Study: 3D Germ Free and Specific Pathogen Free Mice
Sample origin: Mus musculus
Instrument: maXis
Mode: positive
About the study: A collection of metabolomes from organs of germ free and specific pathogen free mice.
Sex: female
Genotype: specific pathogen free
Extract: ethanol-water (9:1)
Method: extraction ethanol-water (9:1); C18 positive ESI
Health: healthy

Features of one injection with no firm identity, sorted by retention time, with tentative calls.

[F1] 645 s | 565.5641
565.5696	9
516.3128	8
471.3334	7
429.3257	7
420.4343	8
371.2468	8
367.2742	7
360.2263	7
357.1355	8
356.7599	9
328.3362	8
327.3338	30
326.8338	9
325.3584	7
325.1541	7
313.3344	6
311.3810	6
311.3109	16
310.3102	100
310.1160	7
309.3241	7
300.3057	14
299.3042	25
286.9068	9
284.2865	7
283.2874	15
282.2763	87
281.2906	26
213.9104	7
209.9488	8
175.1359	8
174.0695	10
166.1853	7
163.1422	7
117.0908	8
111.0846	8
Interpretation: Ion formula probably C36H73N2O2+. A better scan would help confirm this.

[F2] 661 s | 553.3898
553.3882	25	C30H58NaO5S+ (precursor)
314.1817	16
313.1797	100	C15H30NaO3S+
263.1985	11	C15H28NaO2+
Interpretation: Ion formula probably C30H58NaO5S+.
Possible structures for C30H58O5S [M+Na]+ (probability): Didodecyl 3,3'-sulphinylbispropionate, CCCCCCCCCCCCOC(=O)CC[S+]([O-])CCC(=O)OCCCCCCCCCCCC, p=0.37; other, p=0.63

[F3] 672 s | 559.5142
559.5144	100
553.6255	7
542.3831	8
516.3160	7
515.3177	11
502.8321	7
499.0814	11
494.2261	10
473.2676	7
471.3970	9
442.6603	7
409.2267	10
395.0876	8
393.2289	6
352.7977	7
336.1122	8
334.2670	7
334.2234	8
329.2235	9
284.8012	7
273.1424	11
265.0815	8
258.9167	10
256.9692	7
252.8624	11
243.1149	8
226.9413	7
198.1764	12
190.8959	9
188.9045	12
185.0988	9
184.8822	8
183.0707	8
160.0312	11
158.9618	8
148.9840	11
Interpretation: Ion formula probably C34H68N2NaO2+. This ion alone may not settle the call.

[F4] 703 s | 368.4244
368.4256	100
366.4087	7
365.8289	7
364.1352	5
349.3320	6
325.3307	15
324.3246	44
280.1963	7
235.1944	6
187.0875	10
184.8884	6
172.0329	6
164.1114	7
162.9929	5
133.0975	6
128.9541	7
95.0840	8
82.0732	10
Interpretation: Ion formula probably C25H54N+.

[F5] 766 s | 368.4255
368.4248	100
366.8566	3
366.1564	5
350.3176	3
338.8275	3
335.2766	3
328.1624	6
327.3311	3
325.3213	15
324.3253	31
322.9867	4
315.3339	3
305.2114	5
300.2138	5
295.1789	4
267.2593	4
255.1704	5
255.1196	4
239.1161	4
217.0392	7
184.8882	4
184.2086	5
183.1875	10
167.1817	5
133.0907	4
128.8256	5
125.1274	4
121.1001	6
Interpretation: Ion formula probably C25H54N+. A better scan would help confirm this.

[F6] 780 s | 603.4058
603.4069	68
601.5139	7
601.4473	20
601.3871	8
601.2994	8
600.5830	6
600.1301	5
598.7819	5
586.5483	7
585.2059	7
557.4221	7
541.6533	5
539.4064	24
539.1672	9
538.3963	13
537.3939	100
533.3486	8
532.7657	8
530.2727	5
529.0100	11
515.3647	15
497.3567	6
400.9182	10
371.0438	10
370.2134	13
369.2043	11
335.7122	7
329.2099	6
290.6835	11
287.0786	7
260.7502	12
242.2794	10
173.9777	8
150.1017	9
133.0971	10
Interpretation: Low-mass fragments fit 150.1017 C8H12N3+, 133.0971 C5H13N2O2+. Formula: undetermined. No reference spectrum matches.

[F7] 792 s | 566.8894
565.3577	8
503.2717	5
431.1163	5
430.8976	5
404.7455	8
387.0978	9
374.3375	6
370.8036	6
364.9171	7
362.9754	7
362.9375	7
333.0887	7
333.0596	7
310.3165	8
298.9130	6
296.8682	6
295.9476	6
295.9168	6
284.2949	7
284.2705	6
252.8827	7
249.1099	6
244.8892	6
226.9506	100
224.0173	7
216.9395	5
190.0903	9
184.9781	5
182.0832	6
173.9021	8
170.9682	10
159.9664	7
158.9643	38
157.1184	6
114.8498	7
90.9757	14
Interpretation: Reads as inorganic or metal-containing ion.

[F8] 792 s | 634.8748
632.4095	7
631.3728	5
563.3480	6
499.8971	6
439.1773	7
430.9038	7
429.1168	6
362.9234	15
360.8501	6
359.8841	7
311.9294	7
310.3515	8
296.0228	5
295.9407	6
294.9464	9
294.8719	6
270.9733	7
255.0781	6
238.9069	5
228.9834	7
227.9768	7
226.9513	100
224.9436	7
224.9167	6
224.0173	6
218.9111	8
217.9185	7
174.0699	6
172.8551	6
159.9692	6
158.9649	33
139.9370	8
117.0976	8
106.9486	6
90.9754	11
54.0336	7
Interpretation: Reads as inorganic or metal-containing ion.

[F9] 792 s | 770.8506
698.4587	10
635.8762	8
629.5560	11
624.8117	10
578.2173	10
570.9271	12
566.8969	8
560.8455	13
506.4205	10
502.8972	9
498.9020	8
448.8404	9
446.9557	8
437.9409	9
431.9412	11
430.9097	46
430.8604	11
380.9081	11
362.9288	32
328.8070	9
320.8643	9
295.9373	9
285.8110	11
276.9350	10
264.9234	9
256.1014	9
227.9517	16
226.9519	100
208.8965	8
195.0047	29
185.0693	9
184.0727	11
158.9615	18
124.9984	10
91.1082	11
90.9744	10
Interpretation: Likely salt cluster ion: C11H7O18F6Na10+. A better scan would help confirm this.

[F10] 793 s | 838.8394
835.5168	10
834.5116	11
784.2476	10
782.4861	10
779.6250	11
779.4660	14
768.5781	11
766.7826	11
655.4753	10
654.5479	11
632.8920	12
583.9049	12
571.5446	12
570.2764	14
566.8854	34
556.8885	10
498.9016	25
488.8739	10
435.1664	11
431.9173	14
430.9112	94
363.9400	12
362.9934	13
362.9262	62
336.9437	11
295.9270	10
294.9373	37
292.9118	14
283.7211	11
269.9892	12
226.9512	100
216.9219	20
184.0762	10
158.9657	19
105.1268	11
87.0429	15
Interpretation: Likely salt cluster ion: C12H12O24Na13+. A better scan would help confirm this.

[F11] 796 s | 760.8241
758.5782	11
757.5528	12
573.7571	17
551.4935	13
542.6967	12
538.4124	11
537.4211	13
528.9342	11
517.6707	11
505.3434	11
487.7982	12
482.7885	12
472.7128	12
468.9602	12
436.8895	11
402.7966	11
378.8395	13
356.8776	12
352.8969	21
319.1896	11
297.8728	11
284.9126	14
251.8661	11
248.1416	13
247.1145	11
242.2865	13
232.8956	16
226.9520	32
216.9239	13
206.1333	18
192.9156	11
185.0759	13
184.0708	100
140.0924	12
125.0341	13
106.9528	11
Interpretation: Low-mass fragments fit 140.0924 C5H10N5+, 125.0341 C5H5N2O2+. Formula: undetermined. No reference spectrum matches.

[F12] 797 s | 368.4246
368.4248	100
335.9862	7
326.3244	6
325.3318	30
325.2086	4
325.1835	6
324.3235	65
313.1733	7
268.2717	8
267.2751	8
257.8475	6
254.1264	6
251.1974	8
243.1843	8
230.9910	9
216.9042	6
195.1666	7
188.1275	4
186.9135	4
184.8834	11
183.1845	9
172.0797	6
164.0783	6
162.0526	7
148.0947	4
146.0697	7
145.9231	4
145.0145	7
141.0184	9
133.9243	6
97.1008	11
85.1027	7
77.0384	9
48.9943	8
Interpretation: Ion formula probably C25H54N+.
